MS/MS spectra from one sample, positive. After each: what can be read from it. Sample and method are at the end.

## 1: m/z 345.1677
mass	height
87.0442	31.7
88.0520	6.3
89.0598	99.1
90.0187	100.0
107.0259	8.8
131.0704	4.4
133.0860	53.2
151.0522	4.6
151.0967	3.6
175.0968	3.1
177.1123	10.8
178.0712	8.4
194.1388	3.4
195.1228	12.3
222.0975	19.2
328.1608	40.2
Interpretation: Tentative composition C14H30ClO7+. Likely class: Organooxygen compounds. Estimated probability 0.81. tR 4.6 min.
Assigned peaks: 87.0442 = C4H7O2+; 89.0598 = C4H9O2+; 107.0259 = C4H8ClO+; 131.0704 = C6H11O3+; 133.0860 = C6H13O3+; 151.0522 = C6H12ClO2+; 177.1123 = C8H17O4+; 195.1228 = C8H19O5+

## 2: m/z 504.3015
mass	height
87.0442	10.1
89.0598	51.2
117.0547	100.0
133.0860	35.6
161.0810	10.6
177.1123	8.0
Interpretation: [M+NH4]+ of C21H42O12, probably COC(=O)COCCOCCOCCOCCOCCOCCOCCOCCOCCO. Likely class: Carboxylic acids and derivatives. Estimated probability 0.78. tR 4.6 min.
Assigned peaks: 87.0442 = C4H7O2+; 89.0598 = C4H9O2+ (piece *CCOCCO); 117.0547 = C5H9O3+; 133.0860 = C6H13O3+ (piece *CCOCCOCCO); 161.0810 = C7H13O4+; 177.1123 = C8H17O4+ (piece *CCOCCOCCOCCO)
Structure candidates for C21H42O12 [M+NH4]+, most likely first: COC(=O)COCCOCCOCCOCCOCCOCCOCCOCCOCCO: 0.78; not listed: 0.22

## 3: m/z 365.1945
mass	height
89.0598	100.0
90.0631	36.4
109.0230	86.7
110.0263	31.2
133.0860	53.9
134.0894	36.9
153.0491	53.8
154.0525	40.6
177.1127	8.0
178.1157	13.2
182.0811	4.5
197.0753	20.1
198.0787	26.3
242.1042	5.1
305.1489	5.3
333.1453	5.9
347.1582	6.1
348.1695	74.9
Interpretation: Fragments with one fitting formula: 133.0860 C6H13O3+, 89.0598 C4H9O2+. Commonly read as 133.0860 (polyethylene glycol unit), 89.0598 (polyethylene glycol unit), though other structures fit. No confident formula. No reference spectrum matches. tR 4.7 min.

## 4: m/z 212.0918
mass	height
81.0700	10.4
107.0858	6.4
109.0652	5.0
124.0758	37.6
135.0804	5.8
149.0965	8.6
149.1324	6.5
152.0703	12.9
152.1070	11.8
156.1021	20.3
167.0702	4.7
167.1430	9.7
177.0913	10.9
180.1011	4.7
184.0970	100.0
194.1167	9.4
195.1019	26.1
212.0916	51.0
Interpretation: Composition C10H14NO4+; not identified further. This scan alone may not settle the call. Estimated probability 0.97. tR 4.7 min.
Assigned peaks: 81.0700 = C6H9+; 107.0858 = C8H11+; 109.0652 = C7H9O+; 124.0758 = C7H10NO+; 135.0804 = C9H11O+; 152.0703 = C8H10NO2+; 156.1021 = C8H14NO2+; 167.0702 = C9H11O3+; 184.0970 = C9H14NO3+; 212.0916 = precursor

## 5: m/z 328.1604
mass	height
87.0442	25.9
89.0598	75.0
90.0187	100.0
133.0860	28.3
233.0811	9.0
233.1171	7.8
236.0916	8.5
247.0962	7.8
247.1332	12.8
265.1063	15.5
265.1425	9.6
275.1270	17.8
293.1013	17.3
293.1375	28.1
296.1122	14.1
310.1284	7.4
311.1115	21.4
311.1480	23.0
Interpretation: Tentative composition C12H26NO9+. Estimated probability 0.54. tR 4.7 min.
Assigned peaks: 87.0442 = C4H7O2+; 89.0598 = C4H9O2+; 90.0187 = C2H4NO3+; 133.0860 = C6H13O3+

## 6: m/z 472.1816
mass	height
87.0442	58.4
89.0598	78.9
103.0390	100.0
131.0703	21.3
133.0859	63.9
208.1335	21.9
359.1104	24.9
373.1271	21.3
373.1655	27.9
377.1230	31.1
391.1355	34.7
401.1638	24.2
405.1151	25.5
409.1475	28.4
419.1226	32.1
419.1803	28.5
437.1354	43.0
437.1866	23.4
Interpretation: Composition C21H30NO11+; not identified further. This scan alone may not settle the call. Estimated probability 0.97. tR 4.8 min.
Assigned peaks: 87.0442 = C4H7O2+; 89.0598 = C4H9O2+; 103.0390 = C4H7O3+; 131.0703 = C6H11O3+; 133.0859 = C6H13O3+; 208.1335 = C12H18NO2+; 377.1230 = C19H21O8+; 419.1803 = C18H29NO10+•

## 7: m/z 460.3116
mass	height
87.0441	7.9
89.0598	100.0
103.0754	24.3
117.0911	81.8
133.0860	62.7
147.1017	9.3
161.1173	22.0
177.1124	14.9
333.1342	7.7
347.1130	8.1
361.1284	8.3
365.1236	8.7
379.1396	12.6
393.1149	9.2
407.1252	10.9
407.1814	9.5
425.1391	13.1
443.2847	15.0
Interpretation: Tentative composition C20H46NO10+. This scan alone may not settle the call. Estimated probability 0.77. tR 4.8 min.
Assigned peaks: 87.0441 = C4H7O2+; 89.0598 = C4H9O2+; 103.0754 = C5H11O2+; 117.0911 = C6H13O2+; 133.0860 = C6H13O3+; 147.1017 = C7H15O3+; 161.1173 = C8H17O3+; 177.1124 = C8H17O4+; 443.2847 = C20H43O10+
Structure candidates for C20H42O10 [M+NH4]+, most likely first: PEG-10EO, CCOCCOCCOCCOCCOCCOCCOCCOCCOCCO: 0.28; OCCOCCOCCOCCOCCCCOCCOCCOCCOCCO: 0.04; not listed: 0.68

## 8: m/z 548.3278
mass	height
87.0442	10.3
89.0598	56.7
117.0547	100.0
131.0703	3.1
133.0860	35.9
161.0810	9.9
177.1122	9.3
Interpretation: [M+NH4]+ of C23H46O13, probably COC(=O)COCCOCCOCCOCCOCCOCCOCCOCCOCCOCCO. Likely class: Carboxylic acids and derivatives. Estimated probability 0.73. tR 4.8 min.
Assigned peaks: 87.0442 = C4H7O2+; 89.0598 = C4H9O2+ (piece *CCOCCO); 117.0547 = C5H9O3+; 133.0860 = C6H13O3+ (piece *CCOCCOCCO); 161.0810 = C7H13O4+; 177.1122 = C8H17O4+ (piece *CCOCCOCCOCCO)
Structure candidates for C23H46O13 [M+NH4]+, most likely first: COC(=O)COCCOCCOCCOCCOCCOCCOCCOCCOCCOCCO: 0.73; O=C(O)CCOCCOCCOCCOCCOCCOCCOCCOCCOCCOCCO: 0.04; not listed: 0.23

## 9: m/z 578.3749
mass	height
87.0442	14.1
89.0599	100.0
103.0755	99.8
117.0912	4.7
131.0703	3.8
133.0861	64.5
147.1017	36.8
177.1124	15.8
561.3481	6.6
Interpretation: [M+NH4]+ of C25H52O13, probably COCCOCCOCCOCCOCCOCCOCCOCCOCCOCCOCCOCCO. Likely class: Organooxygen compounds. Estimated probability 0.71. tR 4.8 min.
Assigned peaks: 87.0442 = C4H7O2+; 89.0599 = C4H9O2+; 103.0755 = C5H11O2+ (piece *CCOCCOC); 117.0912 = C6H13O2+; 133.0861 = C6H13O3+; 147.1017 = C7H15O3+ (piece *CCOCCOCCOC); 177.1124 = C8H17O4+; 561.3481 = C25H53O13+
Structure candidates for C25H52O13 [M+NH4]+, most likely first: COCCOCCOCCOCCOCCOCCOCCOCCOCCOCCOCCOCCO: 0.71; not listed: 0.29

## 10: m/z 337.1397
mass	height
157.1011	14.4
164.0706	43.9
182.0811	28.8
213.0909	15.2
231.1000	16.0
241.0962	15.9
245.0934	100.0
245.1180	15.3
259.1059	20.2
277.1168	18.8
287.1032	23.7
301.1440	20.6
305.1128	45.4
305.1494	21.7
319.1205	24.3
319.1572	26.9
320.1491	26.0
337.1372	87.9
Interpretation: Reads as calcium adduct ion (CaC10H25N4O6+). Estimated probability 0.56. tR 4.8 min.

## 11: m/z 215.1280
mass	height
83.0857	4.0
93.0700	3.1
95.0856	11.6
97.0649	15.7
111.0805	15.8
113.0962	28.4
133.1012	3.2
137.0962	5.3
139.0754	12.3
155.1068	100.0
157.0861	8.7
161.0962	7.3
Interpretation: [M+H]+ of C11H18O4; best candidate, uncertain: 8,10-dioxoundecanoic acid, CC(=O)CC(=O)CCCCCCC(=O)O. Likely class: Keto acids and derivatives. Estimated probability 0.60. tR 4.9 min.
Assigned peaks: 95.0856 = C7H11+; 97.0649 = C6H9O+; 111.0805 = C7H11O+; 113.0962 = C7H13O+; 137.0962 = C9H13O+; 139.0754 = C8H11O2+; 155.1068 = C9H15O2+; 157.0861 = C8H13O3+; 161.0962 = C11H13O+
Structure candidates for C11H18O4 [M+H]+, most likely first: 8,10-dioxoundecanoic acid, CC(=O)CC(=O)CCCCCCC(=O)O: 0.60; 6,8-dioxononyl acetate, CC(=O)CC(=O)CCCCCOC(C)=O: 0.03; not listed: 0.37

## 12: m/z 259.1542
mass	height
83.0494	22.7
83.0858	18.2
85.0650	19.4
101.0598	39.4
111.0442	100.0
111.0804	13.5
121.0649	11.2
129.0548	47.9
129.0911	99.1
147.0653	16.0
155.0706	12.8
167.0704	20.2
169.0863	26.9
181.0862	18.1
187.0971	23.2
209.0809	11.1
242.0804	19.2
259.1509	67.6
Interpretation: Candidate ion formulas, none certain: C13H23O5+ 0.80. Top candidate: [M+H]+ of C13H22O5. If C13H23O5+: main product ions: 187.0971 C9H15O4+, 181.0862 C10H13O3+, 169.0863 C9H13O3+, 155.0706 C8H11O3+, 147.0653 C6H11O4+, 129.0911 C7H13O2+, 129.0548 C6H9O3+, 121.0649 C8H9O+, 111.0804 C7H11O+, 111.0442 C6H7O2+, 101.0598 C5H9O2+, 85.0650 C5H9O+, 83.0858 C6H11+, 83.0494 C5H7O+. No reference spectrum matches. tR 4.9 min.

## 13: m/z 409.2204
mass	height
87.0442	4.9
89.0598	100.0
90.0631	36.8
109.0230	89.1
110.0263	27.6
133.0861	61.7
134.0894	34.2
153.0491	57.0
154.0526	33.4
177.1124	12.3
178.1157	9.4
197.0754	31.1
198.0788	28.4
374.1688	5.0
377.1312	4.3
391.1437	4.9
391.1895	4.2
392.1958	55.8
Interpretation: Fragments with one fitting formula: 133.0861 C6H13O3+, 89.0598 C4H9O2+. Commonly read as 133.0861 (polyethylene glycol unit), 89.0598 (polyethylene glycol unit), though other structures fit. No confident formula. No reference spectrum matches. tR 4.9 min.

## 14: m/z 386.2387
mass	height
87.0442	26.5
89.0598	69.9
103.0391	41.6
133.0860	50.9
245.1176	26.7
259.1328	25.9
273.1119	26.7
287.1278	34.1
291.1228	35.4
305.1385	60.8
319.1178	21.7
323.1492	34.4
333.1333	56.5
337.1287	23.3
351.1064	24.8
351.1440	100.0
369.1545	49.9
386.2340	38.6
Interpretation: Fragments with one fitting formula: 133.0860 C6H13O3+, 103.0391 C4H7O3+, 89.0598 C4H9O2+, 87.0442 C4H7O2+. Commonly read as 133.0860 (polyethylene glycol unit), 89.0598 (polyethylene glycol unit), though other structures fit. No confident formula. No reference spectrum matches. tR 4.9 min.

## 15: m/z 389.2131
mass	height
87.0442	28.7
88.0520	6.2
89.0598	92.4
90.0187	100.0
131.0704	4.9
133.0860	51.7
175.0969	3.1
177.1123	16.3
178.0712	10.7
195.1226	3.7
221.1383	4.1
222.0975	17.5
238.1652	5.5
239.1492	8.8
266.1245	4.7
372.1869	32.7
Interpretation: Likely formula C14H29NO10 ([M+NH4]+, ion C14H33N2O10+). Estimated probability 0.80. tR 5.0 min.
Assigned peaks: 87.0442 = C4H7O2+; 89.0598 = C4H9O2+; 90.0187 = C2H4NO3+; 131.0704 = C6H11O3+; 133.0860 = C6H13O3+; 177.1123 = C8H17O4+; 178.0712 = C6H12NO5+; 221.1383 = C10H21O5+; 238.1652 = C10H24NO5+; 239.1492 = C10H23O6+; 372.1869 = C14H30NO10+
Structure candidates for C14H29NO10 [M+NH4]+, most likely first: O=[N+]([O-])OCCOCCOCCOCCOCCOCCOCCO (in silico): 0.14; not listed: 0.86

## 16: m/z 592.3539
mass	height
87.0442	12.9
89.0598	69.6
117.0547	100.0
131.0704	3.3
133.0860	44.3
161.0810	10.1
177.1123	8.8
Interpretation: [M+NH4]+ of C25H50O14, probably COC(=O)COCCOCCOCCOCCOCCOCCOCCOCCOCCOCCOCCO. Likely class: Carboxylic acids and derivatives. Estimated probability 0.74. tR 5.0 min.
Assigned peaks: 87.0442 = C4H7O2+; 89.0598 = C4H9O2+ (piece *CCOCCO); 117.0547 = C5H9O3+; 133.0860 = C6H13O3+ (piece *CCOCCOCCO); 161.0810 = C7H13O4+; 177.1123 = C8H17O4+ (piece *CCOCCOCCOCCO)
Structure candidates for C25H50O14 [M+NH4]+, most likely first: COC(=O)COCCOCCOCCOCCOCCOCCOCCOCCOCCOCCOCCO: 0.74; not listed: 0.26

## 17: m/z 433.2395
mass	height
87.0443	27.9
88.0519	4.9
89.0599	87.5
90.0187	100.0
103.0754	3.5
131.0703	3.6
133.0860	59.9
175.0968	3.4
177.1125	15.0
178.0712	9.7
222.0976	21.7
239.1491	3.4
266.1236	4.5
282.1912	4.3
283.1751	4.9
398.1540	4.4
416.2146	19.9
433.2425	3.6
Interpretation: Fragments with one fitting formula: 133.0860 C6H13O3+, 89.0599 C4H9O2+, 87.0443 C4H7O2+. Commonly read as 133.0860 (polyethylene glycol unit), 89.0599 (polyethylene glycol unit), though other structures fit. Candidate ion formulas, none certain: C16H37N2O11+ 0.27. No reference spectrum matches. tR 5.2 min.

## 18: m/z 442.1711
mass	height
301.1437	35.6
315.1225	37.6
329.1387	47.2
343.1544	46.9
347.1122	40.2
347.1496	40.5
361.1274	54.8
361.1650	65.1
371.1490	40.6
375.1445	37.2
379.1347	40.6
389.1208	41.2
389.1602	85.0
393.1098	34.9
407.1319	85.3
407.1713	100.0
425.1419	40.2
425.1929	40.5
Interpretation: Likely formula C20H24O10 ([M+NH4]+, ion C20H28NO10+). tR 5.2 min.

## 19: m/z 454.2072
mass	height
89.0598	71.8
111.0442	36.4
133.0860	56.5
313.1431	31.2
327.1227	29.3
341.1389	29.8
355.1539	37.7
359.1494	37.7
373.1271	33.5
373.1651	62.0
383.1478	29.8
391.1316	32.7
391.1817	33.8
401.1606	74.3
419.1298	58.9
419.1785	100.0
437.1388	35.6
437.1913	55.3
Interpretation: Composition C22H32NO9+; not identified further. Likely class: Prenol lipids. Estimated probability 0.99. tR 5.2 min.
Assigned peaks: 89.0598 = C4H9O2+; 111.0442 = C6H7O2+; 133.0860 = C6H13O3+; 313.1431 = C19H21O4+; 327.1227 = C19H19O5+; 341.1389 = C20H21O5+; 355.1539 = C21H23O5+; 359.1494 = C20H23O6+; 373.1651 = C21H25O6+; 401.1606 = C22H25O7+

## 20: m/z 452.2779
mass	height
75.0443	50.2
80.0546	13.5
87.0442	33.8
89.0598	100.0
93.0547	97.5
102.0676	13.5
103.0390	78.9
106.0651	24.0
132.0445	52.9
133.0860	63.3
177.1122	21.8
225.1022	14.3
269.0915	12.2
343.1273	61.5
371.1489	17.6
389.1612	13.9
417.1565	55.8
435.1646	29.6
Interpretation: Fragments with one fitting formula: 133.0860 C6H13O3+, 106.0651 C7H8N+, 103.0390 C4H7O3+, 93.0547 C3H9O3+, 89.0598 C4H9O2+, 87.0442 C4H7O2+, 75.0443 C3H7O2+. Commonly read as 133.0860 (polyethylene glycol unit), 89.0598 (polyethylene glycol unit), though other structures fit. Candidate ion formulas, none certain: C21H43NO7P+ 0.19. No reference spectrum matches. tR 5.2 min.

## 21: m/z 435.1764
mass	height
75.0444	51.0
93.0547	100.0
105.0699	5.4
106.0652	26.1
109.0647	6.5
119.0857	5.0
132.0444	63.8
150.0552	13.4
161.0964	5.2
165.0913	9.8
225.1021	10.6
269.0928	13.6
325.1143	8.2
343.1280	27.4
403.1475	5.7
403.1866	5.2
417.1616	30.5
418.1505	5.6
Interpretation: Likely formula C21H26N2O8 ([M+H]+, ion C21H27N2O8+). Likely class: Benzene and substituted derivatives. Estimated probability 0.84. tR 5.4 min.
Assigned peaks: 75.0444 = C3H7O2+; 93.0547 = C3H9O3+; 105.0699 = C8H9+; 106.0652 = C7H8N+; 109.0647 = C7H9O+; 119.0857 = C9H11+; 132.0444 = C8H6NO+; 150.0552 = C8H8NO2+; 161.0964 = C11H13O+; 165.0913 = C10H13O2+; 225.1021 = C14H13N2O+; 269.0928 = C15H13N2O3+; 418.1505 = C21H24NO8+
Structure candidates for C21H26N2O8 [M+H]+, most likely first: O=C(Nc1ccc(Cc2ccc(NC(=O)OCC(O)CO)cc2)cc1)OCC(O)CO (in silico): 0.20; O=C(Nc1ccc(Cc2ccc(NC(=O)OC(CO)CO)cc2)cc1)OC(CO)CO: 0.03; not listed: 0.77

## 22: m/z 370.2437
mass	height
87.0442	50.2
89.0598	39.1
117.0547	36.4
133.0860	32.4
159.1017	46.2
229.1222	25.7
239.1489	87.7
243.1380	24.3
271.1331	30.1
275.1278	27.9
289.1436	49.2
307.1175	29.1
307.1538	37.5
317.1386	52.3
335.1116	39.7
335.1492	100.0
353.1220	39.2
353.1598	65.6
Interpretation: Tentative composition C16H36NO8+. Another ion of the same compound would help confirm this. Some main peaks are unassigned, so the spectrum may be mixed. tR 5.4 min.

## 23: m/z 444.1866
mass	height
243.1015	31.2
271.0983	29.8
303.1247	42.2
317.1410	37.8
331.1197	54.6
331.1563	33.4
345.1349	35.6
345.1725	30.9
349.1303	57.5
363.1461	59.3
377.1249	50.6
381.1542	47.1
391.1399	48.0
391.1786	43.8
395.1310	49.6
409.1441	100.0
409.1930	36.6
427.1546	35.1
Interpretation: Composition C20H30NO10+; not identified further. This scan alone may not settle the call. tR 5.5 min.

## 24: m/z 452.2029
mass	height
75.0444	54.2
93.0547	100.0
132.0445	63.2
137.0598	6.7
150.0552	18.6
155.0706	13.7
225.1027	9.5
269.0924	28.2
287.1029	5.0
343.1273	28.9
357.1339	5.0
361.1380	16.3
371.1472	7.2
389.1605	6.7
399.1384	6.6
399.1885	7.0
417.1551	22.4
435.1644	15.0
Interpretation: Likely formula C21H26N2O8 ([M+NH4]+, ion C21H30N3O8+). Likely class: Benzene and substituted derivatives. Estimated probability 0.86. tR 5.5 min.
Assigned peaks: 75.0444 = C3H7O2+; 93.0547 = C3H9O3+; 132.0445 = C8H6NO+; 137.0598 = C8H9O2+; 150.0552 = C8H8NO2+; 155.0706 = C8H11O3+; 225.1027 = C14H13N2O+; 287.1029 = C15H15N2O4+; 343.1273 = C15H21NO8+•; 357.1339 = C20H21O6+
Structure candidates for C21H26N2O8 [M+NH4]+, most likely first: O=C(Nc1ccc(Cc2ccc(NC(=O)OCC(O)CO)cc2)cc1)OCC(O)CO (in silico): 0.21; O=C(Nc1ccc(Cc2ccc(NC(=O)OC(CO)CO)cc2)cc1)OC(CO)CO: 0.06; not listed: 0.73

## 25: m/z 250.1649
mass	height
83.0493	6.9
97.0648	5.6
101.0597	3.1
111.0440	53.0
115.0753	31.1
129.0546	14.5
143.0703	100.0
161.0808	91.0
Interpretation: Likely formula C11H20O5 ([M+NH4]+, ion C11H24NO5+). Estimated probability 0.99. tR 5.5 min.
Assigned peaks: 83.0493 = C5H7O+; 97.0648 = C6H9O+; 111.0440 = C6H7O2+; 115.0753 = C6H11O2+; 129.0546 = C6H9O3+; 161.0808 = C7H13O4+
Structure candidates for C11H20O5 [M+NH4]+, most likely first: 7-(4-hydroxybutoxy)-7-oxoheptanoic acid, O=C(O)CCCCCC(=O)OCCCCO: 0.11; 6-O-(4-hydroxybutyl) 1-O-methyl hexanedioate, COC(=O)CCCCC(=O)OCCCCO: 0.08; not listed: 0.81

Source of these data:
Source given for the study: Ocean Environmental Samples
Acquired on: Q Exactive
Method: Q Exactive LC-MS
Title: 220420 PlumesBlooms EnvMetabOrbi
Accession: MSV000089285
